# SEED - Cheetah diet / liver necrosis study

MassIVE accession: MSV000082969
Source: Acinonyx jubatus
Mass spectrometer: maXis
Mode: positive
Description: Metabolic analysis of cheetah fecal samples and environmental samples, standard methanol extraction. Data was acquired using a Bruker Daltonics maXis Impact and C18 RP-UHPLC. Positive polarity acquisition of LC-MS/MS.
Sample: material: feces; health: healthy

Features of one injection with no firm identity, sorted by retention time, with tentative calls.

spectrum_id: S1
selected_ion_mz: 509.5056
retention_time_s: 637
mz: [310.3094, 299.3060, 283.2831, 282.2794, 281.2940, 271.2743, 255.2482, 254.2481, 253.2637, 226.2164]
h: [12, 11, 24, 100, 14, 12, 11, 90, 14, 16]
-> [M+H]+ of C32H64N2O2; a weak lead is N-[2-(tetradecanoylamino)ethyl]hexadecanamide, CCCCCCCCCCCCCCCC(=O)NCCNC(=O)CCCCCCCCCCCCC or something close to it. Likely class: Fatty Acyls. (p = 0.50).
Fragment ions: 310.3094 = C20H40NO+ (loss of C12H25NO); 299.3060 = C18H39N2O+; 282.2794 = C18H36NO+; 281.2940 = C18H37N2+; 271.2743 = C16H35N2O+; 254.2481 = C16H32NO+; 253.2637 = C16H33N2+; 226.2164 = C14H28NO+
Possible structures for C32H64N2O2 [M+H]+ (probability): N-[2-(tetradecanoylamino)ethyl]hexadecanamide, CCCCCCCCCCCCCCCC(=O)NCCNC(=O)CCCCCCCCCCCCC 50%; not listed 50%

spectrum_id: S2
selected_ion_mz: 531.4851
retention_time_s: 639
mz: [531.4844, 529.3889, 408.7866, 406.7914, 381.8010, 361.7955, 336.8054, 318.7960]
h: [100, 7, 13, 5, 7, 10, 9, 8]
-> The ion is C32H64N2NaO2+. Another ion of the same compound would help confirm this.

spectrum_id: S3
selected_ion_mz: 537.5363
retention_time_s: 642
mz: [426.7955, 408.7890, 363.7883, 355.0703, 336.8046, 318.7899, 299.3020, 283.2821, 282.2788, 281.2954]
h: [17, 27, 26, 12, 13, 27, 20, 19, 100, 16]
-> Likely N-[2-(hexadecanoylamino)ethyl]hexadecanamide, CCCCCCCCCCCCCCCC(=O)NCCNC(=O)CCCCCCCCCCCCCCC or a close isomer (C34H68N2O2, [M+H]+). Much of the strong signal is not assigned to this ion.
